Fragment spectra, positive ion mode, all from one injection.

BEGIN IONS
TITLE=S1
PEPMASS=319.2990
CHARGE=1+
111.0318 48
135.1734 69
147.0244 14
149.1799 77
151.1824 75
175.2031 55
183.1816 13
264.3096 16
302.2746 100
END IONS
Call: Composition C22H39O+; not identified further. This scan alone may not settle the call. Much of the strong signal is not assigned to this ion. Eluted at 33.6 min.

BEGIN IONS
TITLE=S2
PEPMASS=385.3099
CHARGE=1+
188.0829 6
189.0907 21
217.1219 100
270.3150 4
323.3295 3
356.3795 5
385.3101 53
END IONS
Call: Tentative formulas, best first: C26H41O2+ (68% of fragment height). Under C26H41O2+: main product ions: 217.1219 C14H17O2+, 189.0907 C12H13O2+. Eluted at 33.6 min.

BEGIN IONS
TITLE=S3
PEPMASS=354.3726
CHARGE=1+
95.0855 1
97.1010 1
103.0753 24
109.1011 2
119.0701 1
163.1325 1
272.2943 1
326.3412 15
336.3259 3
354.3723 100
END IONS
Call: Ion formula probably C23H48NO+. This scan alone may not settle the call. Eluted at 33.6 min.

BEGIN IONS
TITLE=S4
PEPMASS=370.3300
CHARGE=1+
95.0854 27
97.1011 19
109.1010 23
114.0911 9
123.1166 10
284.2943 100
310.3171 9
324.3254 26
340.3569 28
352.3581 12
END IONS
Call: Likely formula C22H43NO3 ([M+H]+, ion C22H44NO3+). Confidence 0.81. Eluted at 33.6 min.
Fragment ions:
  m/z 95.0854 C7H11+
  m/z 97.1011 C7H13+
  m/z 109.1010 C8H13+
  m/z 114.0911 C6H12NO+
  m/z 123.1166 C9H15+
  m/z 284.2943 C18H38NO+ loss of C4H6O2
  m/z 324.3254 C21H42NO+ loss of CH2O2

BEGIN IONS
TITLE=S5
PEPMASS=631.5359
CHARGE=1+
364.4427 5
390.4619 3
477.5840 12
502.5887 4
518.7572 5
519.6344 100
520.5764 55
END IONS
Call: Likely inorganic or metal-containing ion. This scan alone may not settle the call. Confidence 0.75. Eluted at 33.7 min.

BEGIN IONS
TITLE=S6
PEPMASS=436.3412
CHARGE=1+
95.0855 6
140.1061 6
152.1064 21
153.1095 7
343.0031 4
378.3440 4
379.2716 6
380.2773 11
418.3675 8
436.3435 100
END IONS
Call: Ion formula probably C26H46NO4+. Confidence 0.63. Eluted at 33.7 min.
Fragment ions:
  m/z 95.0855 C7H11+
  m/z 140.1061 C8H14NO+
  m/z 152.1064 C9H14NO+
  m/z 379.2716 C22H37NO4+•
  m/z 380.2773 C22H38NO4+ loss of C4H8
  m/z 436.3435 C26H46NO4+ (precursor)

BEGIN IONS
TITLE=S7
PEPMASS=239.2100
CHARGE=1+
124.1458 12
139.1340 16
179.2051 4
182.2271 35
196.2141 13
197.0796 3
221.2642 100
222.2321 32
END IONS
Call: Composition C14H27N2O+; not identified further. This scan alone may not settle the call. Much of the strong signal is not assigned to this ion. Eluted at 33.8 min.

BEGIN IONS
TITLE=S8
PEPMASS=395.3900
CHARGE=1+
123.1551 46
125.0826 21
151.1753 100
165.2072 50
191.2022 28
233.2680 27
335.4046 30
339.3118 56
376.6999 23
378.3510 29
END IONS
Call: Composition C26H51O2+; not identified further. This scan alone may not settle the call. Much of the strong signal is not assigned to this ion. Eluted at 33.9 min.

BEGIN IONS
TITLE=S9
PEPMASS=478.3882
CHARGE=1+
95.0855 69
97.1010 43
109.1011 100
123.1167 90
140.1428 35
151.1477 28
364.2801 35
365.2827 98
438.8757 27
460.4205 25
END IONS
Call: Ion formula probably C29H52NO4+. Confidence 0.79. Eluted at 33.9 min.
Fragment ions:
  m/z 95.0855 C7H11+
  m/z 97.1010 C7H13+
  m/z 109.1011 C8H13+
  m/z 123.1167 C9H15+
  m/z 140.1428 C9H18N+
  m/z 151.1477 C11H19+
  m/z 365.2827 C26H37O+ loss of C3H15NO3

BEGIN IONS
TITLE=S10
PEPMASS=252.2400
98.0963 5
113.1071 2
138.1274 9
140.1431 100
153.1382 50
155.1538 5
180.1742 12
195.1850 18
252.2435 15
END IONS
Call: Unassigned. Eluted at 34.0 min.

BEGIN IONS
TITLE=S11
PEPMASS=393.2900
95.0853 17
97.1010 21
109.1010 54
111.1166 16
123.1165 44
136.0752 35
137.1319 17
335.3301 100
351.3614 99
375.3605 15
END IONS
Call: Small ions: 137.1319 C10H17+, 123.1165 C9H15+, 111.1166 C8H15+, 109.1010 C8H13+, 97.1010 C7H13+, 95.0853 C7H11+. Eluted at 34.1 min.

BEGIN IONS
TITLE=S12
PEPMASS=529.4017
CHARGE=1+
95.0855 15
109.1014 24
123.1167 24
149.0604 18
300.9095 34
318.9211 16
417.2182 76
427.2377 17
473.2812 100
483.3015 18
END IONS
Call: Small ions: 123.1167 C9H15+, 109.1014 C8H13+, 95.0855 C7H11+. Eluted at 34.1 min.

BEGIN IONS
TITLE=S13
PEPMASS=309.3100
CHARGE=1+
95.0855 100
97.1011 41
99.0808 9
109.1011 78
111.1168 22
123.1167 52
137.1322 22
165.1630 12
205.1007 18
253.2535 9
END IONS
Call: Small ions: 109.1011 C8H13+, 99.0808 C6H11O+, 97.1011 C7H13+, 95.0855 C7H11+. Eluted at 34.2 min.

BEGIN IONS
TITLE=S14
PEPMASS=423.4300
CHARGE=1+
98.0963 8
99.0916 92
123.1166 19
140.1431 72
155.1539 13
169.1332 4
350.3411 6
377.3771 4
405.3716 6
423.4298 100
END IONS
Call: Tentatively N-(2,2,6,6-tetramethylpiperidin-4-yl)octadecanamide, CCCCCCCCCCCCCCCCCC(=O)NC1CC(C)(C)NC(C)(C)C1 or a related isomer (C27H54N2O, [M+H]+). Confidence 0.65. Eluted at 34.3 min.
Fragment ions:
  m/z 98.0963 C6H12N+
  m/z 99.0916 C5H11N2+
  m/z 123.1166 C9H15+
  m/z 140.1431 C9H18N+
  m/z 155.1539 C9H19N2+
  m/z 169.1332 C9H17N2O+
  m/z 350.3411 C23H44NO+ loss of C4H11N
  m/z 377.3771 C26H49O+ loss of CH6N2
  m/z 423.4298 C27H55N2O+ (precursor)
Ranked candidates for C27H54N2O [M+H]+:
  N-(2,2,6,6-tetramethylpiperidin-4-yl)octadecanamide, CCCCCCCCCCCCCCCCCC(=O)NC1CC(C)(C)NC(C)(C)C1: 65%
  other: 35%

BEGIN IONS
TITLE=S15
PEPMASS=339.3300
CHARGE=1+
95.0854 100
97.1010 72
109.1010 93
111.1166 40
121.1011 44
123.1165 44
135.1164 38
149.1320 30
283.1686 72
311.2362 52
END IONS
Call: Small ions: 135.1164 C10H15+, 123.1165 C9H15+, 121.1011 C9H13+, 111.1166 C8H15+, 109.1010 C8H13+, 97.1010 C7H13+, 95.0854 C7H11+. Eluted at 34.4 min.

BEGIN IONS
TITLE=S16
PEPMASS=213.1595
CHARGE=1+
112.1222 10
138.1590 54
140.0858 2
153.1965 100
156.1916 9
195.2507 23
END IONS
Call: Ion formula probably C11H21N2O2+. This scan alone may not settle the call. Much of the strong signal is not assigned to this ion. Eluted at 34.4 min.

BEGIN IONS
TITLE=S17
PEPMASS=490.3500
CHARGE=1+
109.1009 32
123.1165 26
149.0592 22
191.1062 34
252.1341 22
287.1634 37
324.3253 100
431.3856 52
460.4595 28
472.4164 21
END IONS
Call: Small ions: 123.1165 C9H15+, 109.1009 C8H13+. Eluted at 34.5 min.

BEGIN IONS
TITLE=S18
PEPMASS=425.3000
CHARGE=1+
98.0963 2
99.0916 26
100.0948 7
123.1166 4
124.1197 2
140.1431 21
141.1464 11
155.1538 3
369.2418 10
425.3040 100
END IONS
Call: Small ions: 155.1538 C9H19N2+, 140.1431 C9H18N+, 123.1166 C9H15+, 99.0916 C5H11N2+, 98.0963 C6H12N+. Eluted at 34.6 min.

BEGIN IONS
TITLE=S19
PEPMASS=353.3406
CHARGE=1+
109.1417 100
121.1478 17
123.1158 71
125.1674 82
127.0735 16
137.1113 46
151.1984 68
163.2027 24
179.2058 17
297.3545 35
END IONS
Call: Composition C23H45O2+; not identified further. This scan alone may not settle the call. Much of the strong signal is not assigned to this ion. Eluted at 34.7 min.

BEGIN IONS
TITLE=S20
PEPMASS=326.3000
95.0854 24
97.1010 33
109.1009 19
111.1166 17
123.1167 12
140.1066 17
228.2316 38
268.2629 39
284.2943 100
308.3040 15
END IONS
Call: Small ions: 123.1167 C9H15+, 111.1166 C8H15+, 109.1009 C8H13+, 97.1010 C7H13+, 95.0854 C7H11+. Eluted at 34.8 min.

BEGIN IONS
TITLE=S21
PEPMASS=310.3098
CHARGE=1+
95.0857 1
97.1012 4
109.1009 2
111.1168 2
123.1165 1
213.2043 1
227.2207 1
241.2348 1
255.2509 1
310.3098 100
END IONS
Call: Likely formula C20H39NO ([M+H]+, ion C20H40NO+). Confidence 0.76. Eluted at 34.8 min.
Fragment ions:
  m/z 95.0857 C7H11+
  m/z 97.1012 C7H13+
  m/z 109.1009 C8H13+
  m/z 111.1168 C8H15+ loss of C12H25NO
  m/z 123.1165 C9H15+ loss of C11H25NO
  m/z 310.3098 C20H40NO+ (precursor)

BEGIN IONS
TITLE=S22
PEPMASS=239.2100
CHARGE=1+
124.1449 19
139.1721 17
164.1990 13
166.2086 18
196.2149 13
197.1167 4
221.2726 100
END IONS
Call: Composition C14H27N2O+; not identified further. This scan alone may not settle the call. Much of the strong signal is not assigned to this ion. Eluted at 34.9 min.

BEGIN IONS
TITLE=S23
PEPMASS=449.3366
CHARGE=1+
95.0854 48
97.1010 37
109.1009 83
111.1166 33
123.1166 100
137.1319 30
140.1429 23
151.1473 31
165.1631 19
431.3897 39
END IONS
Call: Small ions: 165.1631 C12H21+, 151.1473 C11H19+, 140.1429 C9H18N+, 137.1319 C10H17+, 123.1166 C9H15+, 111.1166 C8H15+, 109.1009 C8H13+, 97.1010 C7H13+, 95.0854 C7H11+. Tentative formulas, best first: C26H45N2O4+ (90% of fragment height). Eluted at 35.0 min.

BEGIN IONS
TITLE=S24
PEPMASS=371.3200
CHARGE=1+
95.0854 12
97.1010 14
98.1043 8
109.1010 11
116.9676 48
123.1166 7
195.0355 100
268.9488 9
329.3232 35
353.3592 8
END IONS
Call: Small ions: 123.1166 C9H15+, 109.1010 C8H13+, 97.1010 C7H13+, 95.0854 C7H11+. Eluted at 35.0 min.

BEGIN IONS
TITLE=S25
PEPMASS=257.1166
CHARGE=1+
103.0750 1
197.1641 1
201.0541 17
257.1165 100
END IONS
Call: Likely formula C16H16O3 ([M+H]+, ion C16H17O3+). Confidence 0.83. Eluted at 35.2 min.
Fragment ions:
  m/z 103.0750 C5H11O2+ loss of C11H6O
  m/z 201.0541 C12H9O3+ loss of C4H8
  m/z 257.1165 C16H17O3+ (precursor)

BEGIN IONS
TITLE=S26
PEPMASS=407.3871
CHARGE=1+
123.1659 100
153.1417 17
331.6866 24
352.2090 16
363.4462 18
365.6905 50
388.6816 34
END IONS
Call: Composition C27H51O2+; not identified further. This scan alone may not settle the call. Much of the strong signal is not assigned to this ion. Eluted at 35.2 min.

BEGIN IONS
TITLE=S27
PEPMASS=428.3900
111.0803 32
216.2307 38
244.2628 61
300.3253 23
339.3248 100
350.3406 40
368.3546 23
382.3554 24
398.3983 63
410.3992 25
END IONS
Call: Not annotated. Eluted at 35.2 min.

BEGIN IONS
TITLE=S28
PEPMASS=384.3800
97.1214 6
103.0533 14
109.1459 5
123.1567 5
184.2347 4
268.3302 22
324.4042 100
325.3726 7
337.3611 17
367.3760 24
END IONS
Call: Ion formula probably C24H50NO2+. This scan alone may not settle the call. Much of the strong signal is not assigned to this ion. Eluted at 35.3 min.

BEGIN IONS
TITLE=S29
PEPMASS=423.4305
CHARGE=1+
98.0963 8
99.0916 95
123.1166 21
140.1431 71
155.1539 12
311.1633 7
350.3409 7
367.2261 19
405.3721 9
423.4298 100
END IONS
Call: Tentatively N-(2,2,6,6-tetramethylpiperidin-4-yl)octadecanamide, CCCCCCCCCCCCCCCCCC(=O)NC1CC(C)(C)NC(C)(C)C1 or a related isomer (C27H54N2O, [M+H]+). Confidence 0.64. Eluted at 35.3 min.
Fragment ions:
  m/z 98.0963 C6H12N+
  m/z 99.0916 C5H11N2+
  m/z 123.1166 C9H15+
  m/z 140.1431 C9H18N+
  m/z 155.1539 C9H19N2+
  m/z 350.3409 C23H44NO+ loss of C4H11N
  m/z 423.4298 C27H55N2O+ (precursor)
Ranked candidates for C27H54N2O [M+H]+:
  N-(2,2,6,6-tetramethylpiperidin-4-yl)octadecanamide, CCCCCCCCCCCCCCCCCC(=O)NC1CC(C)(C)NC(C)(C)C1: 64%
  other: 36%

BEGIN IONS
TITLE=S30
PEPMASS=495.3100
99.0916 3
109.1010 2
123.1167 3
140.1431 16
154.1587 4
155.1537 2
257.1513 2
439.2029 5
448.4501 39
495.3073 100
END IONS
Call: Small ions: 154.1587 C10H20N+, 140.1431 C9H18N+, 123.1167 C9H15+, 99.0916 C5H11N2+. Eluted at 35.4 min.

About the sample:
Organism or sample type: Homo sapiens
Acquired on: LTQ Orbitrap Velos
Treatment: icMERS-CoV infection
Time: 48 h
Material: primary human airway epithelial cells
Method: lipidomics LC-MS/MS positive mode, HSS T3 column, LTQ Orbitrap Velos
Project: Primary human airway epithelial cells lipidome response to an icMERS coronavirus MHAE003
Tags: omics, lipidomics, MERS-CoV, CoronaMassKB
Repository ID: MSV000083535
